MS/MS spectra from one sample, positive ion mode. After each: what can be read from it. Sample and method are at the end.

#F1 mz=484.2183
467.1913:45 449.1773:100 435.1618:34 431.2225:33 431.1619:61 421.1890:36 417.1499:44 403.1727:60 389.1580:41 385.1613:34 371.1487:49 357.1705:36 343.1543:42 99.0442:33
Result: Likely formula C23H30O10 ([M+NH4]+, ion C23H34NO10+). A better scan would help confirm this. tR 6.5 min.
Peaks:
99.0442: C5H7O2+
343.1543: C20H23O5+
357.1705: C21H25O5+
371.1487: C21H23O6+
467.1913: C23H31O10+

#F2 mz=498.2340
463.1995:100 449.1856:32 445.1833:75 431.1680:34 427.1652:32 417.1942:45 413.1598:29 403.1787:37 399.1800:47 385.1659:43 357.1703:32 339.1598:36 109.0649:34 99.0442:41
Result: Likely formula C24H32O10 ([M+NH4]+, ion C24H36NO10+). tR 6.5 min.
Peaks:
99.0442: C5H7O2+
109.0649: C7H9O+
339.1598: C21H23O4+
357.1703: C21H25O5+
385.1659: C22H25O6+
399.1800: C23H27O6+
413.1598: C23H25O7+

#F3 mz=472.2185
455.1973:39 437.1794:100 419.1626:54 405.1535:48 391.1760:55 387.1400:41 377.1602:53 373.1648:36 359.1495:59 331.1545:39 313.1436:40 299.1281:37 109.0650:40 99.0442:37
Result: Likely formula C22H30O10 ([M+NH4]+, ion C22H34NO10+). tR 6.5 min.
Peaks:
99.0442: C5H7O2+
109.0650: C7H9O+
313.1436: C19H21O4+
331.1545: C19H23O5+
359.1495: C20H23O6+
373.1648: C21H25O6+
377.1602: C20H25O7+
391.1760: C21H27O7+
405.1535: C21H25O8+

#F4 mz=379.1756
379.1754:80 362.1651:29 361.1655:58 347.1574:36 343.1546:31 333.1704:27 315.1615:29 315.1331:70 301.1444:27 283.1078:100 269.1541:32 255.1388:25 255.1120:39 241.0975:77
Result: Likely formula C20H26O7 ([M+H]+, ion C20H27O7+). tR 6.5 min.
Peaks:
255.1388: C17H19O2+
269.1541: C18H21O2+
301.1444: C18H21O4+
333.1704: C19H25O5+
343.1546: C20H23O5+
361.1655: C20H25O6+
379.1754: precursor

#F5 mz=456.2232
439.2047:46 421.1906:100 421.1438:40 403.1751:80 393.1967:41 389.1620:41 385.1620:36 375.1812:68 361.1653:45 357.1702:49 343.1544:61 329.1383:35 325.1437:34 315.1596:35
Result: Likely formula C22H30O9 ([M+NH4]+, ion C22H34NO9+). tR 6.5 min.
Peaks:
315.1596: C19H23O4+
325.1437: C20H21O4+
329.1383: C19H21O5+
343.1544: C20H23O5+
357.1702: C21H25O5+
361.1653: C20H25O6+
375.1812: C21H27O6+
403.1751: C22H27O7+

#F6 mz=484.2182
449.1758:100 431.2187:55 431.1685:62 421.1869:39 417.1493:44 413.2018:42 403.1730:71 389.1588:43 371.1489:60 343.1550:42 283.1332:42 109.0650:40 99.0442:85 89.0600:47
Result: Likely formula C23H30O10 ([M+NH4]+, ion C23H34NO10+). tR 6.5 min.
Peaks:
89.0600: C4H9O2+
99.0442: C5H7O2+
109.0650: C7H9O+
343.1550: C20H23O5+
371.1489: C21H23O6+
389.1588: C21H25O7+
421.1869: C22H29O8+

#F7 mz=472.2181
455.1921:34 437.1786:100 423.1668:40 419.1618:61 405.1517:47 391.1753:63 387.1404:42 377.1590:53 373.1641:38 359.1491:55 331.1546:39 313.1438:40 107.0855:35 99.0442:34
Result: Composition C22H34NO10+; not identified further. tR 6.6 min.
Peaks:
99.0442: C5H7O2+
107.0855: C8H11+
313.1438: C19H21O4+
331.1546: C19H23O5+
359.1491: C20H23O6+
373.1641: C21H25O6+
377.1590: C20H25O7+
391.1753: C21H27O7+
423.1668: C21H27O9+
455.1921: C22H31O10+

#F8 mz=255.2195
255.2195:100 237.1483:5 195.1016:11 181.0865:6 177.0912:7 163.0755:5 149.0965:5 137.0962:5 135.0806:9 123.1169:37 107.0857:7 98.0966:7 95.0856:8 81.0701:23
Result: Low-mass fragments fit 98.0966 C6H12N+. tR 6.6 min.

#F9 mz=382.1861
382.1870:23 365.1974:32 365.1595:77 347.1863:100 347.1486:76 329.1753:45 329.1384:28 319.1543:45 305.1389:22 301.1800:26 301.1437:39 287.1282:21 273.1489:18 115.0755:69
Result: Likely formula C19H24O7 ([M+NH4]+, ion C19H28NO7+). tR 6.6 min.
Peaks:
115.0755: C6H11O2+
273.1489: C17H21O3+
287.1282: C17H19O4+
301.1437: C18H21O4+
305.1389: C17H21O5+
319.1543: C18H23O5+
329.1384: C19H21O5+
347.1486: C19H23O6+
365.1595: C19H25O7+
382.1870: precursor

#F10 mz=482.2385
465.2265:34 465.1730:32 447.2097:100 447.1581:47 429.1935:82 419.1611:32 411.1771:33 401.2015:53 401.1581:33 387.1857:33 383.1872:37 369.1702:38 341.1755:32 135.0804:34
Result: Likely formula C24H32O9 ([M+NH4]+, ion C24H36NO9+). A better scan would help confirm this. tR 6.6 min.
Peaks:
135.0804: C9H11O+
341.1755: C21H25O4+
369.1702: C22H25O5+

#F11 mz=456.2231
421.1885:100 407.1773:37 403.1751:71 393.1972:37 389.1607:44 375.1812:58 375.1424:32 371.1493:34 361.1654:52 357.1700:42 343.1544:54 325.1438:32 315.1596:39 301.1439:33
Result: Likely formula C22H30O9 ([M+NH4]+, ion C22H34NO9+). tR 6.6 min.
Peaks:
315.1596: C19H23O4+
325.1438: C20H21O4+
343.1544: C20H23O5+
357.1700: C21H25O5+
361.1654: C20H25O6+
371.1493: C21H23O6+
375.1812: C21H27O6+
389.1607: C21H25O7+
403.1751: C22H27O7+

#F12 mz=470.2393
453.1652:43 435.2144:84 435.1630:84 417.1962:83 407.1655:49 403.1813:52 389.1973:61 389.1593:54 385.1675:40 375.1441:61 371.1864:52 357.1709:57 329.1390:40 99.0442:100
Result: Likely formula C23H32O9 ([M+NH4]+, ion C23H36NO9+). tR 6.7 min.
Peaks:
99.0442: C5H7O2+
357.1709: C21H25O5+
371.1864: C22H27O5+
375.1441: C20H23O7+
389.1593: C21H25O7+
389.1973: C22H29O6+

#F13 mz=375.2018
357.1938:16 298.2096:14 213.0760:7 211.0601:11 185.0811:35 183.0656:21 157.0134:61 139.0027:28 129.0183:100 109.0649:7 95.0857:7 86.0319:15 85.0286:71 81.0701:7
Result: Likely formula C18H30O8 ([M+H]+, ion C18H31O8+). Class: Carboxylic acids and derivatives. tR 6.7 min.
Peaks:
81.0701: C6H9+
85.0286: C4H5O2+
95.0857: C7H11+
109.0649: C7H9O+
129.0183: C5H5O4+
157.0134: C6H5O5+
183.0656: C9H11O4+
185.0811: C9H13O4+
213.0760: C10H13O5+

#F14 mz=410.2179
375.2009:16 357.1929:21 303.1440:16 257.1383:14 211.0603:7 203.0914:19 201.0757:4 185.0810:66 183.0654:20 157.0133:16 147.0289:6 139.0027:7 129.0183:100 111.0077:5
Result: Tentative composition C21H32NO7+. Another ion of the same compound would help confirm this. tR 6.8 min.
Peaks:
111.0077: C5H3O3+
129.0183: C5H5O4+
147.0289: C5H7O5+
157.0133: C6H5O5+
183.0654: C9H11O4+
185.0810: C9H13O4+
201.0757: C9H13O5+
203.0914: C9H15O5+
211.0603: C10H11O5+
257.1383: C13H21O5+
303.1440: C14H23O7+
357.1929: C21H27NO4+•

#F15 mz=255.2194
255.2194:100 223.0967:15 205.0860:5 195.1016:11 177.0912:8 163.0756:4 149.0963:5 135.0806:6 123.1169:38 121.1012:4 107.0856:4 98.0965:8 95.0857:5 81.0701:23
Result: Low-mass fragments fit 98.0965 C6H12N+. tR 6.9 min.

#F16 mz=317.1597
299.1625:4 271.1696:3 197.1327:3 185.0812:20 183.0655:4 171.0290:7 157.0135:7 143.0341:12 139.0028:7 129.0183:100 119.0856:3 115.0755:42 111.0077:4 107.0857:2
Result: Tentative composition C15H25O7+. tR 7.0 min.
Peaks:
111.0077: C5H3O3+
115.0755: C6H11O2+
129.0183: C5H5O4+
143.0341: C6H7O4+
157.0135: C6H5O5+
171.0290: C7H7O5+
185.0812: C9H13O4+

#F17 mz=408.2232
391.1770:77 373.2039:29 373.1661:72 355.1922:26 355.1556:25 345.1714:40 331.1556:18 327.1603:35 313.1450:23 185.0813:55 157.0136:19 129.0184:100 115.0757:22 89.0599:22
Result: Likely formula C18H30O9 ([M+NH4]+, ion C18H34NO9+). Some main peaks are unassigned, so the spectrum may be mixed. tR 7.0 min.

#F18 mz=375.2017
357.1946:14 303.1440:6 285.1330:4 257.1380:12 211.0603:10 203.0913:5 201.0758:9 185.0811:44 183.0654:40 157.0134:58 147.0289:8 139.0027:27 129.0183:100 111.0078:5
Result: Likely formula C18H30O8 ([M+H]+, ion C18H31O8+). Class: Carboxylic acids and derivatives. tR 7.0 min.
Peaks:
111.0078: C5H3O3+
129.0183: C5H5O4+
147.0289: C5H7O5+
157.0134: C6H5O5+
183.0654: C9H11O4+
185.0811: C9H13O4+
201.0758: C9H13O5+
203.0913: C9H15O5+
257.1380: C13H21O5+
285.1330: C14H21O6+
303.1440: C14H23O7+

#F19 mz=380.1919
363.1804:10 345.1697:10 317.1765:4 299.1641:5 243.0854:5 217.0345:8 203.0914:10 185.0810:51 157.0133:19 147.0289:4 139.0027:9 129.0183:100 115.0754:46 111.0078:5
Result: [M+NH4]+ of C16H26O9; a weak lead is CCCCOC(=O)COC(=O)CC(O)(CC(=O)OCC)C(=O)OCC or something close to it. Class: Carboxylic acids and derivatives. tR 7.0 min.
Peaks:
111.0078: C5H3O3+
115.0754: C6H11O2+
129.0183: C5H5O4+
147.0289: C5H7O5+
157.0133: C6H5O5+
185.0810: C9H13O4+
203.0914: C9H15O5+

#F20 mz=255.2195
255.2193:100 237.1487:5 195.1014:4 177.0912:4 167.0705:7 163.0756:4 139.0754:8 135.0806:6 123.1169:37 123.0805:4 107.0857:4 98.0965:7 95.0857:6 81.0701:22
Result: Low-mass fragments fit 98.0965 C6H12N+. tR 7.0 min.

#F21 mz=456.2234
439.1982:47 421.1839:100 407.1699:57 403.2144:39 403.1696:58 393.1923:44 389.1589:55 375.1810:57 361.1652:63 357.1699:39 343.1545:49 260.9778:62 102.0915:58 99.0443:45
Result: Composition C22H34NO9+; not identified further. tR 7.2 min.
Peaks:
99.0443: C5H7O2+
343.1545: C20H23O5+
357.1699: C21H25O5+
361.1652: C20H25O6+
375.1810: C21H27O6+
389.1589: C21H25O7+
393.1923: C21H29O7+
407.1699: C21H27O8+
439.1982: C22H31O9+

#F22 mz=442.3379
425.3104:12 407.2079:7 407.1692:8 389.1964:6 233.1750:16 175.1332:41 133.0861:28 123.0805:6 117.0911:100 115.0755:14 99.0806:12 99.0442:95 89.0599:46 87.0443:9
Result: [M+NH4]+ of C21H44O8; a weak lead is PPG (7), CC(O)COC(C)COC(C)COC(C)COC(C)COC(C)COC(C)CO or something close to it. tR 7.2 min.
Ranked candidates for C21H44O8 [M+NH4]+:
PPG (7), CC(O)COC(C)COC(C)COC(C)COC(C)COC(C)COC(C)CO 0.08
OCCCOCCCOCCCOCCCOCCCOCCCOCCCO 0.03
not listed 0.89
Peaks:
87.0443: C4H7O2+
89.0599: C4H9O2+
99.0442: C5H7O2+
99.0806: C6H11O+
115.0755: C6H11O2+
117.0911: C6H13O2+
123.0805: C8H11O+
133.0861: C6H13O3+
175.1332: C9H19O3+
233.1750: C12H25O4+
425.3104: C21H45O8+

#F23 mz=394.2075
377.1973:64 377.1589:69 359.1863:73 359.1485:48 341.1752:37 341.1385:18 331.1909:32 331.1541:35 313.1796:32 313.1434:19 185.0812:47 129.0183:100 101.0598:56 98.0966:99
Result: Tentative composition C17H32NO9+. Some main peaks are unassigned, so the spectrum may be mixed. tR 7.2 min.

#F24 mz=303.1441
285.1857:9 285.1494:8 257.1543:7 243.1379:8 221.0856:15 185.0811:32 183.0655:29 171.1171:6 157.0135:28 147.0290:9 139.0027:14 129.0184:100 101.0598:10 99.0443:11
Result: Likely formula C14H22O7 ([M+H]+, ion C14H23O7+). tR 7.3 min.
Peaks:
99.0443: C5H7O2+
101.0598: C5H9O2+
129.0184: C5H5O4+
147.0290: C5H7O5+
157.0135: C6H5O5+
171.1171: C13H15+
183.0655: C9H11O4+
185.0811: C9H13O4+

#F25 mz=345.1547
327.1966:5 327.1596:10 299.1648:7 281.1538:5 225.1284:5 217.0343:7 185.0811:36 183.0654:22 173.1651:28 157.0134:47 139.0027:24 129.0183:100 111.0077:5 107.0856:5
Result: Tentative composition C16H25O8+. tR 7.3 min.
Peaks:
107.0856: C8H11+
111.0077: C5H3O3+
129.0183: C5H5O4+
157.0134: C6H5O5+
183.0654: C9H11O4+
185.0811: C9H13O4+
217.0343: C8H9O7+

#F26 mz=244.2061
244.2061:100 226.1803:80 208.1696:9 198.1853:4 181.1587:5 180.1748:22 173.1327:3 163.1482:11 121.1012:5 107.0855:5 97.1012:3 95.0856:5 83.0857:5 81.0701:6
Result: Composition C17H26N+; not identified further. A better scan would help confirm this. tR 7.5 min.

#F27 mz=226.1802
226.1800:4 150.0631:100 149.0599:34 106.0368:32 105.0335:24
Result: Composition C13H24NO2+; not identified further. A better scan would help confirm this. Some main peaks are unassigned, so the spectrum may be mixed. tR 7.6 min.

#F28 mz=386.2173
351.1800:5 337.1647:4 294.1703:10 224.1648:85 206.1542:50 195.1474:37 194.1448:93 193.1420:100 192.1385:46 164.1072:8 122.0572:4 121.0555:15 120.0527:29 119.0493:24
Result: Composition C19H32NO7+; not identified further. A better scan would help confirm this. tR 7.9 min.

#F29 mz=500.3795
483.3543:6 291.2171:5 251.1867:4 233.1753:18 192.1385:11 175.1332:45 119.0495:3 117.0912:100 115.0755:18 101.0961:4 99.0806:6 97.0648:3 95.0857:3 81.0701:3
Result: [M+NH4]+ of C24H50O9, probably PPG (8), CC(O)COC(C)COC(C)COC(C)COC(C)COC(C)COC(C)COC(C)CO. Class: Organooxygen compounds. tR 8.0 min.
Ranked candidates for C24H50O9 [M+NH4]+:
PPG (8), CC(O)COC(C)COC(C)COC(C)COC(C)COC(C)COC(C)COC(C)CO 0.75
OCCCOCCCOCCCOCCCOCCCOCCCOCCCOCCCO 0.05
CC(O)COC(C)COC(C)COC(C)COCC(C)OCC(C)OCC(C)OCC(C)O 0.04
not listed 0.16
Peaks:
99.0806: C6H11O+
115.0755: C6H11O2+
117.0912: C6H13O2+
175.1332: C9H19O3+
192.1385: C12H18NO+
233.1753: C12H25O4+
483.3543: C24H51O9+

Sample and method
Source given for the study: environmental samples
Instrument: Q Exactive
Study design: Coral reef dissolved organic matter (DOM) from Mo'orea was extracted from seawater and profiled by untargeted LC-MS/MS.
Setting: coral reef, Mo'orea
Material: seawater DOM (PPL extract)
Method: Q Exactive LC-MS/MS, PPL extract
Data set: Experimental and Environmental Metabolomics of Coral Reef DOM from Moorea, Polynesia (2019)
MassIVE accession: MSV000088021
